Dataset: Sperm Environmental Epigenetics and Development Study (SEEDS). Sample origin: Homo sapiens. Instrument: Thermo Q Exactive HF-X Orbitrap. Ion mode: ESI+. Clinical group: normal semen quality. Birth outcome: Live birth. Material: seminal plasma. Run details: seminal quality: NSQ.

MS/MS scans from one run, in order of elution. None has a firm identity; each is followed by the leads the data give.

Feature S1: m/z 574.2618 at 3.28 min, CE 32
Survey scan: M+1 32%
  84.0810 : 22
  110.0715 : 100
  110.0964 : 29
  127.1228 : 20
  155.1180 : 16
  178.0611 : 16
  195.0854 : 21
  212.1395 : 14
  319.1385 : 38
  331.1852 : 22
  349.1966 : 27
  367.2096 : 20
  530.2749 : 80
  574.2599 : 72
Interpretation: Low-mass fragments fit 155.1180 C8H15N2O+, 127.1228 C7H15N2+, 110.0964 C7H12N+, 110.0715 C5H8N3+, 84.0810 C5H10N+. Often a marker: 110.0715 (histidine immonium), 84.0810 (lysine or pipecolate immonium); isomers are possible. Formula: undetermined. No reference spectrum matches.

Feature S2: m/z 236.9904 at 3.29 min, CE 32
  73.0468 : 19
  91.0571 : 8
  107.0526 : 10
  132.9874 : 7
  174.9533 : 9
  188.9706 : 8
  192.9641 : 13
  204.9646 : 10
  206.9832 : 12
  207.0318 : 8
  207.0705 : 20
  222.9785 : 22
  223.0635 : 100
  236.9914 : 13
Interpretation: Reads as siloxane background ion. Confidence 0.95. The spectrum may be mixed.

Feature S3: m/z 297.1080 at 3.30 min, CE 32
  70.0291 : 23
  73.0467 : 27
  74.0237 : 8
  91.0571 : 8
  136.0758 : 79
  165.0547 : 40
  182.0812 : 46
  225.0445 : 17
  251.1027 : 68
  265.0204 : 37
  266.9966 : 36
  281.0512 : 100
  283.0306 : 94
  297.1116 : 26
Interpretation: Reads as siloxane background ion. Confidence 0.95. The spectrum may be mixed.

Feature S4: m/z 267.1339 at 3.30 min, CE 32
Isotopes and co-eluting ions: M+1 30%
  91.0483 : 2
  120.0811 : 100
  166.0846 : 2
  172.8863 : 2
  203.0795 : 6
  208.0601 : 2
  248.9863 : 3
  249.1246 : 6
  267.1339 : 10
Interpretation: Ion formula probably C13H19N2O4+. Likely class: Carboxylic acids and derivatives. Confidence 0.51.
Candidates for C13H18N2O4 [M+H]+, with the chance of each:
O=C(O)CCC(NCCCc1cccnc1)C(=O)O (in silico) (7%)
H-Thr-Phe-OH, CC(O)C(N)C(=O)NC(Cc1ccccc1)C(=O)O (4%)
none of these (89%)
Peak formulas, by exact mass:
120.0811 C8H10N+
267.1339 precursor

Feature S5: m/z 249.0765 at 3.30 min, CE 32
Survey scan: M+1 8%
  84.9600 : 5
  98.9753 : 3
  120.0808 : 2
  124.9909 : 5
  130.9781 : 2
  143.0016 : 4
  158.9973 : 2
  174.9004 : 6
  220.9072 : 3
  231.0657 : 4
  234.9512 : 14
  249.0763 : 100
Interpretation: Precursor loses H2O to 231.0657. Formula: undetermined. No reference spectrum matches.

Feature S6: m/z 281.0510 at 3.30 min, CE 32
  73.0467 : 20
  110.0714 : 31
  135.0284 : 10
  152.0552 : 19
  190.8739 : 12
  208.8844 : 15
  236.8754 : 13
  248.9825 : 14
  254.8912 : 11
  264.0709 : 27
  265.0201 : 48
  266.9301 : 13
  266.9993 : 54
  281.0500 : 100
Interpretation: Reads as siloxane background ion. Confidence 0.95. The spectrum may be mixed.

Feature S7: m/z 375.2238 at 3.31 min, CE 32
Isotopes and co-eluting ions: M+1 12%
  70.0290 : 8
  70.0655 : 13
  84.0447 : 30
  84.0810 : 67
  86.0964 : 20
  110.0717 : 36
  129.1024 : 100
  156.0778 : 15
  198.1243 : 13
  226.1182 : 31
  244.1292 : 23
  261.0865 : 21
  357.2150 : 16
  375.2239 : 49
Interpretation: [M+H]+ of C16H30N4O6; a weak lead is Asp-Lys-Leu, CC(C)CC(NC(=O)C(CCCCN)NC(=O)C(N)CC(=O)O)C(=O)O or something close to it. Likely class: Polypeptides. Confidence 0.52.
Candidates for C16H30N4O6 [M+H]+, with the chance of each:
Asp-Lys-Leu, CC(C)CC(NC(=O)C(CCCCN)NC(=O)C(N)CC(=O)O)C(=O)O (9%)
Asp-Lys-Ile, CCC(C)C(NC(=O)C(CCCCN)NC(=O)C(N)CC(=O)O)C(=O)O (5%)
none of these (86%)
Peak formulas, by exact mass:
70.0290 C3H4NO+
70.0655 C4H8N+
84.0447 C4H6NO+
84.0810 C5H10N+
86.0964 C5H12N+
110.0717 C5H8N3+
129.1024 C6H13N2O+
198.1243 C9H16N3O2+
226.1182 C10H16N3O3+
244.1292 C10H18N3O4+
375.2239 precursor

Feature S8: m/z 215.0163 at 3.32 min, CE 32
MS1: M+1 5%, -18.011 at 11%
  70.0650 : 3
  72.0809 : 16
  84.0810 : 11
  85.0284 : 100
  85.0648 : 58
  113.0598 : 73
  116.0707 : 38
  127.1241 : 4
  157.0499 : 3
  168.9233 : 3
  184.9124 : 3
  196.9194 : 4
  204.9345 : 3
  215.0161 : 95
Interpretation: Low-mass fragments fit 85.0284 C4H5O2+. Formula: undetermined. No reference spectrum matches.

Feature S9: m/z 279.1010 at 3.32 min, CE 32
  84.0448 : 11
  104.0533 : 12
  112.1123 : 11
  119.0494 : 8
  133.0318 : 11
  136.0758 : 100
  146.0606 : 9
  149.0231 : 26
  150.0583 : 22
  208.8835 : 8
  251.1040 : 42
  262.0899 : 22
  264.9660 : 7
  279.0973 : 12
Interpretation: [M+H]+ of C10H18N2O5S; a weak lead is gamma-Glutamylmethionine, CSCCC(NC(=O)CCC(N)C(=O)O)C(=O)O or something close to it. Likely class: Carboxylic acids and derivatives. A better scan would help confirm this. Confidence 0.67. The spectrum may be mixed.
Candidates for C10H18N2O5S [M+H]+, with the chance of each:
gamma-Glutamylmethionine, CSCCC(NC(=O)CCC(N)C(=O)O)C(=O)O (26%)
Glu-Met, CSCCC(NC(=O)C(N)CCC(=O)O)C(=O)O (5%)
none of these (69%)
Peak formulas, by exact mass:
84.0448 C4H6NO+
104.0533 C4H10NS+
112.1123 C7H14N+
119.0494 C8H7O+
133.0318 C5H9O2S+
136.0758 C8H10NO+
146.0606 C9H8NO+
149.0231 C8H5O3+
150.0583 C5H12NO2S+

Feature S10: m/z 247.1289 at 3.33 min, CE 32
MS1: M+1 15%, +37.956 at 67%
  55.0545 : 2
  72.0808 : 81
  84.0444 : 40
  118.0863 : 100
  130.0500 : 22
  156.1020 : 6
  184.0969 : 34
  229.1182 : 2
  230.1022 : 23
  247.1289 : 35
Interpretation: [M+H]+ of C10H18N2O5, probably gamma-glutamylvaline, CC(C)C(NC(=O)CCC(N)C(=O)O)C(=O)O. Likely class: Carboxylic acids and derivatives. Confidence 0.71.
Candidates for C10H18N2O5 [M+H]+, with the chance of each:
gamma-glutamylvaline, CC(C)C(NC(=O)CCC(N)C(=O)O)C(=O)O (71%)
2-amino-5-[[(1S)-1-carboxybutyl]amino]-5-oxopentanoic acid, CCCC(NC(=O)CCC(N)C(=O)O)C(=O)O (4%)
none of these (25%)
Peak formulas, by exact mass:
72.0808 C4H10N+ valine immonium
84.0444 C4H6NO+
118.0863 C5H12NO2+ from *NC(C(=O)O)C(C)C
130.0500 C5H8NO3+ from *C(=O)CCC(N)C(=O)O
156.1020 C8H14NO2+
184.0969 C9H14NO3+
230.1022 C10H16NO5+
247.1289 precursor

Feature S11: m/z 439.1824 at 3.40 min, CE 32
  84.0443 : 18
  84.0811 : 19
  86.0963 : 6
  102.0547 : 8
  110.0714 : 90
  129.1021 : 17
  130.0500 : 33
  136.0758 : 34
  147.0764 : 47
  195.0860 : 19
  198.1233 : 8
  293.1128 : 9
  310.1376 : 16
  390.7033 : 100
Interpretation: C19H27N4O8+; most likely C19H26N4O8 as [M+H]+. No structure assigned. Likely class: Carboxylic acids and derivatives. A better scan would help confirm this. Confidence 0.93.
Candidates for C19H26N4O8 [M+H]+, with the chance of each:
NC(=O)CCC(NC(=O)C(Cc1ccc(O)cc1)NC(=O)CCC(N)C(=O)O)C(=O)O (in silico) (20%)
none of these (80%)
Peak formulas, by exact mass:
84.0443 C4H6NO+
84.0811 C5H10N+
86.0963 C5H12N+
102.0547 C4H8NO2+
110.0714 C5H8N3+
129.1021 C6H13N2O+
130.0500 C5H8NO3+
136.0758 C8H10NO+
147.0764 C5H11N2O3+
195.0860 C7H15O6+
198.1233 C9H16N3O2+
293.1128 C14H17N2O5+

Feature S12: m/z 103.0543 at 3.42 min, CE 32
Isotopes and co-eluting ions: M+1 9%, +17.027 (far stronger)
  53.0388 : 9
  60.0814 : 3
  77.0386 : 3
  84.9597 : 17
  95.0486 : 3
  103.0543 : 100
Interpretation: The ion is C8H7+. May be an in-source fragment.

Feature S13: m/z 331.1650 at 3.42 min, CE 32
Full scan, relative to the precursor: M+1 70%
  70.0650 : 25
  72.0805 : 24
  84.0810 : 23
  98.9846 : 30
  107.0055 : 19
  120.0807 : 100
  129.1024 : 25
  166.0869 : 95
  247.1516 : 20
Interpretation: The ion at 166.0869 would be the monomer if this is a proton-bound dimer. Low-mass fragments fit 166.0869 C9H12NO2+, 129.1024 C6H13N2O+, 120.0807 C8H10N+, 84.0810 C5H10N+, 72.0805 C4H10N+, 70.0650 C4H8N+. Often a marker: 120.0807 (phenylalanine immonium), 84.0810 (lysine or pipecolate immonium), 70.0650 (proline immonium); isomers are possible. Formula: undetermined. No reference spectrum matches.

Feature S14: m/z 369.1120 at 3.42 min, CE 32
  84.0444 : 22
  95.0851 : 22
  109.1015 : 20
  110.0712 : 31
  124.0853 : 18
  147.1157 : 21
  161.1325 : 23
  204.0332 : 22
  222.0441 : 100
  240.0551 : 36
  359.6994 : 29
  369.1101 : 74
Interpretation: Ion formula probably C16H21N2O6S+. This spectrum alone may not be enough to confirm it. Confidence 0.53. The spectrum may be mixed.
Candidates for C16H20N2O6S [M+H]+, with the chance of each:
CC1(C)SC(C(NC(=O)C(O)c2ccccc2)C(=O)O)NC1C(=O)O (27%)
none of these (73%)
Peak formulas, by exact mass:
84.0444 C4H6NO+
95.0851 C7H11+
109.1015 C8H13+
161.1325 C12H17+
204.0332 C7H10NO4S+
222.0441 C7H12NO5S+
369.1101 precursor

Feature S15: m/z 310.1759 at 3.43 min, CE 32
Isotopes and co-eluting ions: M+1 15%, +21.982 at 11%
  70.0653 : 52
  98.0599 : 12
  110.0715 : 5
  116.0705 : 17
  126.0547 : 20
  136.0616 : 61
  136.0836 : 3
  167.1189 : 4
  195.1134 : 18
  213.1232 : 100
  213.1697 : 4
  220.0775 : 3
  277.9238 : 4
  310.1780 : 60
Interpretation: [M+H]+ of C15H23N3O4; probably Pro-Pro-Pro, O=C(O)C1CCCN1C(=O)C1CCCN1C(=O)C1CCCN1 or a near isomer. Likely class: Polypeptides. Confidence 0.76.
Candidates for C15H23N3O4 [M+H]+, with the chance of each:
Pro-Pro-Pro, O=C(O)C1CCCN1C(=O)C1CCCN1C(=O)C1CCCN1 (76%)
none of these (24%)
Peak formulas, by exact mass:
70.0653 C4H8N+
98.0599 C5H8NO+
110.0715 C5H8N3+
116.0705 C5H10NO2+
126.0547 C6H8NO2+
167.1189 C9H15N2O+
195.1134 C10H15N2O2+
213.1232 C10H17N2O3+
310.1780 precursor

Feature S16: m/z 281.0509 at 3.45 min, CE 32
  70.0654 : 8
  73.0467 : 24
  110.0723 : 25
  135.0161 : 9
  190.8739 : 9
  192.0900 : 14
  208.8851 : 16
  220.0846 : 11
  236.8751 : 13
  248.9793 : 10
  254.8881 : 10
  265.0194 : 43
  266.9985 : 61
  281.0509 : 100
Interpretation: Reads as siloxane background ion. Confidence 0.95. The spectrum may be mixed.

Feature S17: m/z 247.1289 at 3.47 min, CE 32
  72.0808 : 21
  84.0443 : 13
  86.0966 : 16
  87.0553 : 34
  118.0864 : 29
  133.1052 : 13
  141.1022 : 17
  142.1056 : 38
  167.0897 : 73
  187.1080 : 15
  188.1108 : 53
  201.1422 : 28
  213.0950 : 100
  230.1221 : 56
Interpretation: Low-mass fragments fit 141.1022 C7H13N2O+, 118.0864 C5H12NO2+, 87.0553 C3H7N2O+, 86.0966 C5H12N+, 84.0443 C4H6NO+, 72.0808 C4H10N+. Often a marker: 86.0966 (leucine or isoleucine immonium); isomers are possible. Formula: undetermined. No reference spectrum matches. The spectrum may be mixed.

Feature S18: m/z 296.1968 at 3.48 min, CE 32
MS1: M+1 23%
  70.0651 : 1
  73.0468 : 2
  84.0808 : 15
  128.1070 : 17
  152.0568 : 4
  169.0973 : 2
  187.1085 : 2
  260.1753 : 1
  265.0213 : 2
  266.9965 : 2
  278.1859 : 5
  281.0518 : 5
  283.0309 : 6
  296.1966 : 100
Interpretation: Precursor loses H2O to 278.1859. Low-mass fragments fit 169.0973 C8H13N2O2+, 128.1070 C7H14NO+, 84.0808 C5H10N+, 70.0651 C4H8N+. Often a marker: 84.0808 (lysine or pipecolate immonium); isomers are possible. Formula: undetermined. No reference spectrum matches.

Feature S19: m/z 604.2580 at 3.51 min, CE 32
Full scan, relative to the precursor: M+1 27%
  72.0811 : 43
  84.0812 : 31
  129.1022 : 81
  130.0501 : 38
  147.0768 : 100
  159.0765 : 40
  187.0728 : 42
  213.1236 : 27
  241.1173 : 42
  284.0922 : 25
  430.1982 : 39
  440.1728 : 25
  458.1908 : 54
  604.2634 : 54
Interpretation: Low-mass fragments fit 159.0765 C6H11N2O3+, 147.0768 C5H11N2O3+, 130.0501 C5H8NO3+, 129.1022 C6H13N2O+, 84.0812 C5H10N+, 72.0811 C4H10N+. Often a marker: 84.0812 (lysine or pipecolate immonium); isomers are possible. Formula: undetermined. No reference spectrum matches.

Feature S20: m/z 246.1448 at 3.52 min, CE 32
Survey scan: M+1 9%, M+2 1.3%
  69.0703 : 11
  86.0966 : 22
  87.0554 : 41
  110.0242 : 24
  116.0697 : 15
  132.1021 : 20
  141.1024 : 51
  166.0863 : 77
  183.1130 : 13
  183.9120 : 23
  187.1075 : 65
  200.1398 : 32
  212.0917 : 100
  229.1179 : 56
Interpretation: The ion is C10H20N3O4+. Likely class: Carboxylic acids and derivatives. Confidence 1.00.
Peak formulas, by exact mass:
69.0703 C5H9+
86.0966 C5H12N+
87.0554 C3H7N2O+
110.0242 C5H4NO2+
116.0697 C5H10NO2+
132.1021 C6H14NO2+
141.1024 C7H13N2O+
166.0863 C9H12NO2+
183.1130 C9H15N2O2+
187.1075 C8H15N2O3+
200.1398 C9H18N3O2+
229.1179 C10H17N2O4+

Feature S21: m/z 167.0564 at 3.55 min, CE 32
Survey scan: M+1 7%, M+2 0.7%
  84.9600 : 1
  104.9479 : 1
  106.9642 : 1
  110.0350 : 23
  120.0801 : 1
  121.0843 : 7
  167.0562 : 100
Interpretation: [M+H]+ of C6H6N4O2, probably 1-Methylxanthine, Cn1c(=O)[nH]c2nc[nH]c2c1=O. Likely class: Imidazopyrimidines. Confidence 0.87.
Candidates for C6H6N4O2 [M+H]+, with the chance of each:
1-Methylxanthine, Cn1c(=O)[nH]c2nc[nH]c2c1=O (87%)
none of these (13%)
Peak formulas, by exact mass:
110.0350 C4H4N3O+
167.0562 precursor

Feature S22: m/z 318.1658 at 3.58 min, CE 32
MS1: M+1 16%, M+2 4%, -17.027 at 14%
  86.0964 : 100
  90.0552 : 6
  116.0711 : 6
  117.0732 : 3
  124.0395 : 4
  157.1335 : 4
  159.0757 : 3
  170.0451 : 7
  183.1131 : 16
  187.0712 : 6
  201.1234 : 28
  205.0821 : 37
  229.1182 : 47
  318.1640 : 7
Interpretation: [M+H]+ of C13H23N3O6; a weak lead is Ile-Asp-Ala, CCC(C)C(N)C(=O)NC(CC(=O)O)C(=O)NC(C)C(=O)O or something close to it. Likely class: Polypeptides. Confidence 0.52.
Candidates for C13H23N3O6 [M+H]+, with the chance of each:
Ile-Asp-Ala, CCC(C)C(N)C(=O)NC(CC(=O)O)C(=O)NC(C)C(=O)O (34%)
Leu-Asp-Ala, CC(C)CC(N)C(=O)NC(CC(=O)O)C(=O)NC(C)C(=O)O (9%)
none of these (57%)
Peak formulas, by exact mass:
86.0964 C5H12N+
90.0552 C3H8NO2+
116.0711 C5H10NO2+
170.0451 C7H8NO4+
183.1131 C9H15N2O2+
187.0712 C7H11N2O4+
201.1234 C9H17N2O3+
205.0821 C7H13N2O5+
229.1182 C10H17N2O4+
318.1640 precursor

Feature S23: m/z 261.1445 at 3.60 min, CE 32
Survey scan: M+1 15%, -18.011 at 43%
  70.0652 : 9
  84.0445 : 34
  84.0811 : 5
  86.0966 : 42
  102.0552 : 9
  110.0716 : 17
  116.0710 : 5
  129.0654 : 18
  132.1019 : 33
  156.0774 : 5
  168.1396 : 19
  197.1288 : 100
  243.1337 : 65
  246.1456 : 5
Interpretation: [M+H]+ of C11H20N2O5; a weak lead is Glu-Leu, CC(C)CC(NC(=O)C(N)CCC(=O)O)C(=O)O or something close to it. Likely class: Carboxylic acids and derivatives. Confidence 0.54.
Candidates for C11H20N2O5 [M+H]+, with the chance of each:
Glu-Leu, CC(C)CC(NC(=O)C(N)CCC(=O)O)C(=O)O (54%)
glutamylisoleucine, CCC(C)C(NC(=O)C(N)CCC(=O)O)C(=O)O (6%)
none of these (40%)
Peak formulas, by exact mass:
70.0652 C4H8N+
84.0445 C4H6NO+
84.0811 C5H10N+
86.0966 C5H12N+
102.0552 C4H8NO2+
116.0710 C5H10NO2+
129.0654 C5H9N2O2+
132.1019 C6H14NO2+
197.1288 C10H17N2O2+
243.1337 C11H19N2O4+

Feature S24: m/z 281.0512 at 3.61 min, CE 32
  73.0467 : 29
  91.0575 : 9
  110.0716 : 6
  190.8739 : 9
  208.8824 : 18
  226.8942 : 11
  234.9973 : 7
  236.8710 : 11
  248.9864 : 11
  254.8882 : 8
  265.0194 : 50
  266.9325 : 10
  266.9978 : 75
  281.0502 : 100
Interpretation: Reads as siloxane background ion. Confidence 0.95. The spectrum may be mixed.

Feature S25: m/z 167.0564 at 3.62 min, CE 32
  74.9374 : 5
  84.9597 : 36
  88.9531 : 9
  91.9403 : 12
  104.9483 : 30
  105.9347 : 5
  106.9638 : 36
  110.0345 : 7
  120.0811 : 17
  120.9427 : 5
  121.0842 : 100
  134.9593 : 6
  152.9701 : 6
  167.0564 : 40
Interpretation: The ion is C6H7N4O2+. A better scan would help confirm this. Much of the strong signal is not assigned to this ion. The spectrum may be mixed.

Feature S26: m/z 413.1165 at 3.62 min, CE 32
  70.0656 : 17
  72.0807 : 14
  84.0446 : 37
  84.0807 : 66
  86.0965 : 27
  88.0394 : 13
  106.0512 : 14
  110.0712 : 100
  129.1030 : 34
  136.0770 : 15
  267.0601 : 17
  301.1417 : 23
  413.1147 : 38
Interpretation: C15H22N2NaO10+; most likely C15H22N2O10 as [M+Na]+. No structure assigned. A better scan would help confirm this. Confidence 0.90. The spectrum may be mixed.
Peak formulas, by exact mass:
70.0656 C4H8N+
72.0807 C4H10N+
84.0446 C4H6NO+
84.0807 C5H10N+
86.0965 C5H12N+
88.0394 C3H6NO2+
129.1030 C6H13N2O+
413.1147 precursor

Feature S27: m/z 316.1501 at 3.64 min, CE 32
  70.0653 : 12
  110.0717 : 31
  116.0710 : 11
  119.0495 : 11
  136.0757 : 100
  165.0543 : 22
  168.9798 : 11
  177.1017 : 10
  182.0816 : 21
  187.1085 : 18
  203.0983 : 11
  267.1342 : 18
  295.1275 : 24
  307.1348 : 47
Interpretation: Ion formula probably C13H22N3O6+. Likely class: Carboxylic acids and derivatives. Confidence 0.59. The spectrum may be mixed.
Peak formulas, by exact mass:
70.0653 C4H8N+
110.0717 C5H8N3+
116.0710 C5H10NO2+
119.0495 C8H7O+
136.0757 C8H10NO+
165.0543 C9H9O3+
177.1017 C10H13N2O+
182.0816 C9H12NO3+
187.1085 C8H15N2O3+

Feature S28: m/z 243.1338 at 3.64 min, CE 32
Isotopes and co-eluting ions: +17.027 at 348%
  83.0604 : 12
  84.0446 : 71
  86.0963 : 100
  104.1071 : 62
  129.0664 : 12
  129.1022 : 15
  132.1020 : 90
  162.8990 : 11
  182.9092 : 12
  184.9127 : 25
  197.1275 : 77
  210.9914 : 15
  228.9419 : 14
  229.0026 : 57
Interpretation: C11H19N2O4+; most likely C11H18N2O4 as [M+H]+. No structure assigned. Likely class: Carboxylic acids and derivatives. Confidence 0.81.
Candidates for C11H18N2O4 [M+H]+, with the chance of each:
Pyroglutamylleucine, CC(C)CC(NC(=O)C1CCC(=O)N1)C(=O)O (14%)
PyroglutamylIsoleucine, CCC(C)C(NC(=O)C1CCC(=O)N1)C(=O)O (8%)
CC=C(NC=O)C(=O)NC(CC(C)C)C(=O)O (in silico) (3%)
none of these (75%)
Peak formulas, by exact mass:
83.0604 C4H7N2+
84.0446 C4H6NO+
86.0963 C5H12N+
104.1071 C5H14NO+
129.0664 C5H9N2O2+
129.1022 C6H13N2O+
132.1020 C6H14NO2+

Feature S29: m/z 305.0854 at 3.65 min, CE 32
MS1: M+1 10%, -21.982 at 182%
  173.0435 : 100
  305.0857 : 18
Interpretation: C11H14N4NaO5+; most likely C11H14N4O5 as [M+Na]+. No structure assigned. A better scan would help confirm this. Confidence 0.90.
Peak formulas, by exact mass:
173.0435 C6H6N4NaO+
305.0857 precursor
